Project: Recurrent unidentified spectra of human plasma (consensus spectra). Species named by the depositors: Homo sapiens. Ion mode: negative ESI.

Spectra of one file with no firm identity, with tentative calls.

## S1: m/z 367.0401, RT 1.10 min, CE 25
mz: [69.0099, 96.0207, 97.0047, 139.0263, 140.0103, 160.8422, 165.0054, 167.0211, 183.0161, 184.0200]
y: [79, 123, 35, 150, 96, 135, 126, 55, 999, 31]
ann: ["C2HN2O-", "C3H2N3O-", null, "C4H3N4O2-", "C4H2N3O3-", null, null, "C5H3N4O3-", "C5H3N4O4-", null]
Annotation: Best ion formula, uncertain: C10H7N8O8-. This ion alone may not settle the call.

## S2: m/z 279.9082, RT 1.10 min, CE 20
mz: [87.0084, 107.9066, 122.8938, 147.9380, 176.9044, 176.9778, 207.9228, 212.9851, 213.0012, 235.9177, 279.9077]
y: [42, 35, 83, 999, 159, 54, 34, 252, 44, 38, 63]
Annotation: Reads as inorganic or metal-containing ion.

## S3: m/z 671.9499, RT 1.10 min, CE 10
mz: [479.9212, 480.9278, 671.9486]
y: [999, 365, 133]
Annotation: Reads as inorganic or metal-containing ion. A better scan would help confirm this.

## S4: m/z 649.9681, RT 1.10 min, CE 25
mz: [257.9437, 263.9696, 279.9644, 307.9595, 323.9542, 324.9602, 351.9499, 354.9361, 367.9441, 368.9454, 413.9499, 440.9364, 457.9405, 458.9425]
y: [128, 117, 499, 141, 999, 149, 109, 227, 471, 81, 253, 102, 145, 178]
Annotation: Reads as inorganic or metal-containing ion.

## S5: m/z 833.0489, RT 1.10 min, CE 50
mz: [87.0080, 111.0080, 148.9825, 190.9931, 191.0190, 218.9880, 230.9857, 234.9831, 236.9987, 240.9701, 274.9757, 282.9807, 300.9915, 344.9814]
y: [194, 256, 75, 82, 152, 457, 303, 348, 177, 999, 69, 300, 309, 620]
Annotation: Small ions: 111.0080 C5H3O3-, 87.0080 C3H3O3-.

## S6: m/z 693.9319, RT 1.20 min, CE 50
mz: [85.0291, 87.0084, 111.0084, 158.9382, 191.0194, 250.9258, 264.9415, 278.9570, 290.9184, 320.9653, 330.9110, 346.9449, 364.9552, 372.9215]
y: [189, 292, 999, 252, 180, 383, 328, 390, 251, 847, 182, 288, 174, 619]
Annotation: Reads as inorganic or metal-containing ion.

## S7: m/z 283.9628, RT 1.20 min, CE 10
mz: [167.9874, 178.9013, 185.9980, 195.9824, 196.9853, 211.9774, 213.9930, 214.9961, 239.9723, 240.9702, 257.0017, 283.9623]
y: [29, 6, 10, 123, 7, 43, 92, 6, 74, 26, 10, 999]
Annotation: Reads as iron adduct ion (FeC9H8O7-).

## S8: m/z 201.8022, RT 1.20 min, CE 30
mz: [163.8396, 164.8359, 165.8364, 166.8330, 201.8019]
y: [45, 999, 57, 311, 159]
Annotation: Reads as inorganic or metal-containing ion.

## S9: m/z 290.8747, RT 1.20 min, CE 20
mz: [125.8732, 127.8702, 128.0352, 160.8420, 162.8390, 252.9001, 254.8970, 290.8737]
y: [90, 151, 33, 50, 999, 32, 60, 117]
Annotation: Reads as inorganic or metal-containing ion.

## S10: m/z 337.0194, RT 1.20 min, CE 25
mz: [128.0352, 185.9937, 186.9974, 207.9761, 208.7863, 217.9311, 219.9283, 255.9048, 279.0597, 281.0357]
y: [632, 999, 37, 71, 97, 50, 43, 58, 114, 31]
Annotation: Small ions: 128.0352 C5H6NO3-. Ranked ion formulas (unconfirmed): C8H10N4O9P- 0.12.

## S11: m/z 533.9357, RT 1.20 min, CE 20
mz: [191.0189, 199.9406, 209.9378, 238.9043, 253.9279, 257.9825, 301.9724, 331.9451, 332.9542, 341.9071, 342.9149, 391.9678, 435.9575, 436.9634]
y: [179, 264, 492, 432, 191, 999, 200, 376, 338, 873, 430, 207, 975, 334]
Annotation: Reads as inorganic or metal-containing ion.

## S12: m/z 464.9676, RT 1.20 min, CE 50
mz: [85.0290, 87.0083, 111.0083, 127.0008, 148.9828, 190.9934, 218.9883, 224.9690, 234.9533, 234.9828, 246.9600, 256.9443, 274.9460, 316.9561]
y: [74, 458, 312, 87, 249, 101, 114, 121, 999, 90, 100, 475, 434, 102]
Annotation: Reads as inorganic or metal-containing ion.

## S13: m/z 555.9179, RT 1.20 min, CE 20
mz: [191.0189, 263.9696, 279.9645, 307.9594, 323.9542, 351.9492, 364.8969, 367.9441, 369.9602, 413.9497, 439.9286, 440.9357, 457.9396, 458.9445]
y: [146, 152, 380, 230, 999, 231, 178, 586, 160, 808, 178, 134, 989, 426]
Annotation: Reads as inorganic or metal-containing ion.

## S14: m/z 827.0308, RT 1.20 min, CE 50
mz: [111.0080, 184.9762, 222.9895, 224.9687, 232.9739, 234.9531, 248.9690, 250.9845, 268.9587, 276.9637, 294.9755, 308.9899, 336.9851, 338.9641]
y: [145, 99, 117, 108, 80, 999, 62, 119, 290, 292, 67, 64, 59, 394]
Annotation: Small ions: 111.0080 C5H3O3-.

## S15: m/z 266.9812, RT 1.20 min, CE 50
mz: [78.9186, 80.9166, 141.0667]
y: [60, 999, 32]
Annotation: Reads as inorganic or metal-containing ion.

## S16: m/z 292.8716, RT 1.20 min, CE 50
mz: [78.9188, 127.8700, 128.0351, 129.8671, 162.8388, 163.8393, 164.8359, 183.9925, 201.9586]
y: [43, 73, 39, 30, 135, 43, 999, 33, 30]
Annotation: Reads as inorganic or metal-containing ion.

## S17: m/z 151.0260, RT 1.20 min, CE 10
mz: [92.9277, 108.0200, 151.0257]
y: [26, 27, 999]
ann: [null, "C4H2N3O- loss of HNCO", "C5H3N4O2- precursor"]
Annotation: Tentatively Oxypurinol, O=c1nc2[nH][nH]cc-2c(=O)[nH]1 (C5H4N4O2, [M-H]-).
Chance of each structure for C5H4N4O2 [M-H]-: Oxypurinol, O=c1nc2[nH][nH]cc-2c(=O)[nH]1: 0.52; none of these: 0.48

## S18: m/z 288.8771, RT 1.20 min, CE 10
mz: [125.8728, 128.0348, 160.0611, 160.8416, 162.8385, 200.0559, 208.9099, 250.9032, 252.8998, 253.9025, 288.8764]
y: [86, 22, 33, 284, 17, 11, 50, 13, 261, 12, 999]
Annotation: Reads as inorganic or metal-containing ion.

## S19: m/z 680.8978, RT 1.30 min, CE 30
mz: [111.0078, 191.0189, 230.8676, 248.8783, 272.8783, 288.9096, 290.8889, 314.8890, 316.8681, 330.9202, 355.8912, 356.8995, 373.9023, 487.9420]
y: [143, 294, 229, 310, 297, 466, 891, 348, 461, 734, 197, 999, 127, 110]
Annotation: Reads as inorganic or metal-containing ion.

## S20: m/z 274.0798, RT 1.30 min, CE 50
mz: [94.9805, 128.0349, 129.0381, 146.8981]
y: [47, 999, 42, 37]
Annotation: Small ions: 128.0349 C5H6NO3-.

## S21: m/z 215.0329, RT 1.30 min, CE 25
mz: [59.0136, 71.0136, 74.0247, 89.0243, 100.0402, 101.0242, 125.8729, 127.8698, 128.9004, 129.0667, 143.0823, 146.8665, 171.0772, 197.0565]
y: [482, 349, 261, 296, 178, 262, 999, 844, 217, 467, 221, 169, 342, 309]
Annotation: The ion is C6H12ClO6-. A better scan would help confirm this. Much of the strong signal is not assigned to this ion.

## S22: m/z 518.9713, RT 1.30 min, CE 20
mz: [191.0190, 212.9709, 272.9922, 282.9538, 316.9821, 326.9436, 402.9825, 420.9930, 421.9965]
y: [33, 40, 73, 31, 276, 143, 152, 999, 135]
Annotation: Reads as inorganic or metal-containing ion.

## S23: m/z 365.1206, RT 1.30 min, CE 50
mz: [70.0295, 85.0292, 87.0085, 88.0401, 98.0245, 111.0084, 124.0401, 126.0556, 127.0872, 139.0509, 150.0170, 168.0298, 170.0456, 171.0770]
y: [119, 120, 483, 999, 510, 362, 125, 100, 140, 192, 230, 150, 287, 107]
ann: ["C3H4NO-", "C4H5O2-", "C3H3O3-", "C3H6NO2-", "C4H4NO2-", "C5H3O3-", "C6H6NO2-", "C6H8NO2-", "C6H11N2O-", "C6H7N2O2-", null, "C7H6NO4-", "C7H8NO4-", "C7H11N2O3-"]
Annotation: Ion C13H21N2O10-, likely [M-H]- of C13H22N2O10; structure open. A better scan would help confirm this.

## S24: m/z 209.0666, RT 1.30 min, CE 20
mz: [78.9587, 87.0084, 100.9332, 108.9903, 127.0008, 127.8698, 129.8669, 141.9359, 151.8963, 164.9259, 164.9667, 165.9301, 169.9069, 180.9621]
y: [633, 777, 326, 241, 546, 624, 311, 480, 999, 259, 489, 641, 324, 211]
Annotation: Best ion formula, uncertain: C7H13O7-. Much of the strong signal is not assigned to this ion.

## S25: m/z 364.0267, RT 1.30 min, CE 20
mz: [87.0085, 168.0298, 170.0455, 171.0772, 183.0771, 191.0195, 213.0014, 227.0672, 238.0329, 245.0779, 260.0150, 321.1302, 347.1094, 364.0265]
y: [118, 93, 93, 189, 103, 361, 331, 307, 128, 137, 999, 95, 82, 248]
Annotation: Small ions: 87.0085 C3H3O3-.

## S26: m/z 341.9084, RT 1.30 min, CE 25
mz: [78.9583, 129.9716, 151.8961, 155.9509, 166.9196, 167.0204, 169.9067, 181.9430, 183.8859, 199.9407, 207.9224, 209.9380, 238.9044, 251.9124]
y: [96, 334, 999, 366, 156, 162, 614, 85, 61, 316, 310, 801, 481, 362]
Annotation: Reads as inorganic or metal-containing ion.

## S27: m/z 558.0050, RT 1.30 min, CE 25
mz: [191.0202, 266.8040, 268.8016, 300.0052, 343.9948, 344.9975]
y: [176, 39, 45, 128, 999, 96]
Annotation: Ranked ion formulas (unconfirmed): C16H18NO17P2- 0.34.

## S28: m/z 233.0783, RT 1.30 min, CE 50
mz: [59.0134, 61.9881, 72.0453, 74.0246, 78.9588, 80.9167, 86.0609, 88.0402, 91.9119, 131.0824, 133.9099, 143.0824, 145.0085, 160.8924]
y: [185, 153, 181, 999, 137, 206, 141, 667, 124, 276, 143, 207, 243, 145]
ann: ["C2H3O2-", null, "C3H6NO-", "C2H4NO2-", null, null, "C4H8NO-", "C3H6NO2-", null, "C5H11N2O2-", null, "C6H11N2O2- loss of C2H2O4", null, null]
Annotation: Best ion formula, uncertain: C8H13N2O6-.

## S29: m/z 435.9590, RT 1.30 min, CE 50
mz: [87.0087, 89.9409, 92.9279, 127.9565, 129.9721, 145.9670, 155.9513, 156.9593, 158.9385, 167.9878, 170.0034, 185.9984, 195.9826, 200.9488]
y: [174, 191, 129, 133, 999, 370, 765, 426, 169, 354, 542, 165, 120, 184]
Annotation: Reads as inorganic or metal-containing ion.
